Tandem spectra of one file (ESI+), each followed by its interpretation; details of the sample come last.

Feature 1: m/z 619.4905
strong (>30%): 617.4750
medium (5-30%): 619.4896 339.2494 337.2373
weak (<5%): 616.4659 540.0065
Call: Best ion formula, uncertain: C36H68NaO6+. Another ion of the same compound would help confirm this. Eluted at 349 s.

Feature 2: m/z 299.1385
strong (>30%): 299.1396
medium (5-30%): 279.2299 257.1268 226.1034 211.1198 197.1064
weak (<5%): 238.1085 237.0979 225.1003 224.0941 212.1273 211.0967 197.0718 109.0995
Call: Ion formula C17H19N2O3+; adduct and structure open. This scan alone may not settle the call. Eluted at 347 s.

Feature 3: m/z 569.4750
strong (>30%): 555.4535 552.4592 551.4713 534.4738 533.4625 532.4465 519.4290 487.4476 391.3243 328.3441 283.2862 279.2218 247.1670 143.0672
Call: Best ion formula, uncertain: C34H65O6+. This scan alone may not settle the call. Eluted at 340 s.

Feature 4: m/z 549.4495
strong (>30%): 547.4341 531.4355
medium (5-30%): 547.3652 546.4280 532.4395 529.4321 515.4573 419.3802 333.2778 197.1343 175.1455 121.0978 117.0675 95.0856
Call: Losses from the precursor: H2O to 531.4355. Formula candidates: C29H61N2O7+ (score 0.58, explains 81%). Top candidate: [M+H]+ of C29H60N2O7. If C29H61N2O7+: peaks explained: 531.4355 C29H59N2O6+, 419.3802 C23H51N2O4+, 333.2778 C17H37N2O4+, 197.1343 C15H17+, 175.1455 C8H19N2O2+, 121.0978 C4H13N2O2+, 117.0675 C4H9N2O2+, 95.0856 C7H11+. Eluted at 349 s.

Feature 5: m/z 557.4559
strong (>30%): 557.4573 [C36H61O4+ (precursor)]
medium (5-30%): 540.4579 539.4449 [C36H59O3+ (H2O lost)] 463.3708 461.3544 335.2206 [C20H31O4+] 277.2176 [C18H29O2+] 277.1389 207.1710 161.1335 [C12H17+] 135.1151 [C10H15+] 111.1164 [C8H15+] 95.0860 [C7H11+]
weak (<5%): 231.2077
Call: Best ion formula, uncertain: C36H61O4+. Eluted at 329 s.

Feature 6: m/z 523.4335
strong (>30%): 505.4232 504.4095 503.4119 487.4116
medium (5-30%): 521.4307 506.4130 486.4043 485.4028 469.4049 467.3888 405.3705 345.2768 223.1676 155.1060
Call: Best ion formula, uncertain: C32H59O5+. Another ion of the same compound would help confirm this. Eluted at 335 s.

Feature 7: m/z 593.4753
strong (>30%): 591.4600 590.4454 575.4676 [C36H63O5+ (H2O lost)] 559.4788 557.4631 [C36H61O4+ (2 H2O lost)] 435.3471 [C27H47O4+] 389.3407 [C26H45O2+] 293.2533 279.2351 [C18H31O2+]
medium (5-30%): 576.4758 558.4541 403.3598 [C27H47O2+] 277.2186 [C18H29O2+] 155.1062 [C9H15O2+]
Call: Ion formula C36H65O6+; adduct and structure open. This scan alone may not settle the call. Eluted at 334 s.

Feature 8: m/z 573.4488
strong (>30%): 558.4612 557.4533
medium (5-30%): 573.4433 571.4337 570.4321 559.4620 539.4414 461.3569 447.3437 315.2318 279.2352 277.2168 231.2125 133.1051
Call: Best ion formula, uncertain: C36H61O5+. This scan alone may not settle the call. Eluted at 337 s.

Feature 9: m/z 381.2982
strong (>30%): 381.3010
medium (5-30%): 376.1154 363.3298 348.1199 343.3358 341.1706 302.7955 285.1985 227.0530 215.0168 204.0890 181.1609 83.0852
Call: Ion formula C21H42NaO4+; adduct and structure open. Another ion of the same compound would help confirm this. Eluted at 334 s.

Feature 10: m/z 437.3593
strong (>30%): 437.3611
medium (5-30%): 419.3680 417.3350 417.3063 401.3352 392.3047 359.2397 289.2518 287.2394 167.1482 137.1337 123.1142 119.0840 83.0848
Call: Best ion formula, uncertain: C27H49O4+. This scan alone may not settle the call. Eluted at 339 s.

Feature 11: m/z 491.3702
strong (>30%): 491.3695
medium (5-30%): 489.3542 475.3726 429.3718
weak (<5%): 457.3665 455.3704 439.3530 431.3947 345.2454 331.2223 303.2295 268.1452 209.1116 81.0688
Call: Best ion formula, uncertain: C30H51O5+. This scan alone may not settle the call. Eluted at 323 s.

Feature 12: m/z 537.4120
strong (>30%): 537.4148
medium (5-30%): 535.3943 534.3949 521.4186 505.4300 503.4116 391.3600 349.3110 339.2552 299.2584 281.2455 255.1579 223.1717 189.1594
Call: Best ion formula, uncertain: C30H58NaO6+. Another ion of the same compound would help confirm this. Eluted at 327 s.

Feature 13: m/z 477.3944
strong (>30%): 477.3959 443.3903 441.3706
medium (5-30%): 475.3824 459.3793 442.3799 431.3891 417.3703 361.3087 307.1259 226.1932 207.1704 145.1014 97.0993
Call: Best ion formula, uncertain: C30H53O4+. Eluted at 351 s.

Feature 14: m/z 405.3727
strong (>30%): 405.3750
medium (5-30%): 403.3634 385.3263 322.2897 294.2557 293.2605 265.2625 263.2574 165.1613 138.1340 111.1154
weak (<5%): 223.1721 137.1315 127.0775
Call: Small ions: 111.1154 C8H15+. Eluted at 344 s.

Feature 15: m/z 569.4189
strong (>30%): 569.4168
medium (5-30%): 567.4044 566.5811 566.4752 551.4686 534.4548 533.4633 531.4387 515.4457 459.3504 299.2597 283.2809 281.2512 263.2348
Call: Best ion formula, uncertain: C34H58NaO5+. Another ion of the same compound would help confirm this. Eluted at 343 s.

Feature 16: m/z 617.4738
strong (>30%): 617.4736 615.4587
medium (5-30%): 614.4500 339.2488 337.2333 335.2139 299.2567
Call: C36H66NaO6+; most likely C36H66O6 as [M+Na]+. No structure assigned. Eluted at 340 s.

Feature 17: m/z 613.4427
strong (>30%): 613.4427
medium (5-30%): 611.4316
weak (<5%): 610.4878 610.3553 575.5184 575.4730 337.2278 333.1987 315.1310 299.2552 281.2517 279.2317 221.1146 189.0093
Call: Best ion formula, uncertain: C38H61O6+. This scan alone may not settle the call. Eluted at 327 s.

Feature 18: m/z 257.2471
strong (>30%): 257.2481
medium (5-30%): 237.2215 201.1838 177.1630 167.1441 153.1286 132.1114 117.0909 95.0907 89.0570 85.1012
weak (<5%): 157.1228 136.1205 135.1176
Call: C16H33O2+; most likely C16H32O2 as [M+H]+. No structure assigned. Eluted at 325 s.

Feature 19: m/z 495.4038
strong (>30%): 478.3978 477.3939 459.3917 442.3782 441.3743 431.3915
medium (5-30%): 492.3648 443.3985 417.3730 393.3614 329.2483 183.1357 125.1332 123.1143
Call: Best ion formula, uncertain: C30H55O5+. Eluted at 333 s.

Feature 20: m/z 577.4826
strong (>30%): 577.4857 [C36H65O5+ (precursor)] 557.4560
medium (5-30%): 575.4660 575.3901 559.4700 [C36H63O4+ (H2O lost)] 558.4608 463.3812 [C29H51O4+] 279.2360 184.1376 183.1380 [C11H19O2+] 165.1278 [C11H17O+] 161.1315 [C12H17+] 147.1149 [C11H15+] 123.1219
Call: Best ion formula, uncertain: C36H65O5+. Eluted at 329 s.

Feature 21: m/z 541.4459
strong (>30%): 523.4383 [C32H59O5+ (H2O lost)] 506.4294 505.4330 299.2570 [C18H35O3+] 281.2469 [C18H33O2+] 263.2383 [C18H31O+] 245.2235
medium (5-30%): 539.3711 524.4453 507.4385 487.4207 282.2505 189.1641 [C14H21+] 185.1547 [C11H21O2+]
Call: C32H61O6+; most likely C32H60O6 as [M+H]+. No structure assigned. Eluted at 335 s.

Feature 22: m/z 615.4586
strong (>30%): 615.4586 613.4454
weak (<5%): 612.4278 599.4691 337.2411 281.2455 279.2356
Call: Best ion formula, uncertain: C36H64NaO6+. Eluted at 329 s.

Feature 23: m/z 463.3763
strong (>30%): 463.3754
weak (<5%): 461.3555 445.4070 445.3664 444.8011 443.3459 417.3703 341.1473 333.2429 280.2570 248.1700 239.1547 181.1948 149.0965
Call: Best ion formula, uncertain: C29H51O4+. This scan alone may not settle the call. Eluted at 330 s.

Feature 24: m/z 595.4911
strong (>30%): 593.4807 592.4608 577.4841 [C36H65O5+ (H2O lost)] 576.4685 575.4687 561.4890 559.4702 [C36H63O4+ (2 H2O lost)] 557.4578 279.2333 [C18H31O2+]
medium (5-30%): 560.4788 435.3438 [C27H47O4+] 405.3695 [C27H49O2+] 293.2457 [C19H33O2+] 125.0969 [C8H13O+]
Call: Best ion formula, uncertain: C36H67O6+. This scan alone may not settle the call. Eluted at 336 s.

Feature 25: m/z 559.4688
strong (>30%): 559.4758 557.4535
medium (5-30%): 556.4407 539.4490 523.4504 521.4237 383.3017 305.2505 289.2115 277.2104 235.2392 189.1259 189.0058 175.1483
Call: Best ion formula, uncertain: C36H63O4+. This scan alone may not settle the call. Eluted at 343 s.

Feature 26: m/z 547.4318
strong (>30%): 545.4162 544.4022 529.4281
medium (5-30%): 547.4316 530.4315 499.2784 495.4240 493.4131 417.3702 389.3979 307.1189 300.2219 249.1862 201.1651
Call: Best ion formula, uncertain: C34H59O5+. This scan alone may not settle the call. Eluted at 338 s.

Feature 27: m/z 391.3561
strong (>30%): 391.3547 [C26H47O2+ (precursor)]
medium (5-30%): 335.2921 [C22H39O2+ (C4H8 lost)] 251.1980 [C16H27O2+] 237.1891 235.2438 [C17H31+] 209.1521 [C13H21O2+] 187.1490 [C14H19+] 181.1234 [C11H17O2+] 179.1793 [C13H23+] 165.1317 163.1039 139.1480 [C10H19+] 95.0837 [C7H11+] 83.0858 [C6H11+]
Call: Best ion formula, uncertain: C26H47O2+. May be an in-source fragment. Eluted at 337 s.

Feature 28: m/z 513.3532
strong (>30%): 513.3517 [C30H50NaO5+ (precursor)]
medium (5-30%): 511.3471 275.2643 263.2373 257.2459 [C16H33O2+] 239.2347 [C16H31O+] 231.0972 [C12H16NaO3+] 199.1685 [C12H23O2+] 163.1467 155.1407
weak (<5%): 299.2596 [C18H35O3+] 281.2516 258.2454 97.1010 [C7H13+]
Call: Best ion formula, uncertain: C30H50NaO5+. Another ion of the same compound would help confirm this. Eluted at 326 s.

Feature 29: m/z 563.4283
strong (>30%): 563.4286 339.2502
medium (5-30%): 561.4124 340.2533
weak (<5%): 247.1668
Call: Best ion formula, uncertain: C32H60NaO6+. Eluted at 327 s.

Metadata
Source: Homo sapiens
Instrument: maXis
Preparation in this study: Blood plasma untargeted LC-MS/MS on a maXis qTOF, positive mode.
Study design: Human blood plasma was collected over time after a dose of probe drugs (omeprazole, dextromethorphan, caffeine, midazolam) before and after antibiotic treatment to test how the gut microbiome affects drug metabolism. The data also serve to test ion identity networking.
Sample metadata: method: LC-MS/MS positive mode maXis; material: blood plasma; treatment: probe drugs (omeprazole, dextromethorphan, caffeine, midazolam); time: 360 min after dosing; clinical group: after antibiotics
Data set: INN - Drug Metabolism Blood
Keywords: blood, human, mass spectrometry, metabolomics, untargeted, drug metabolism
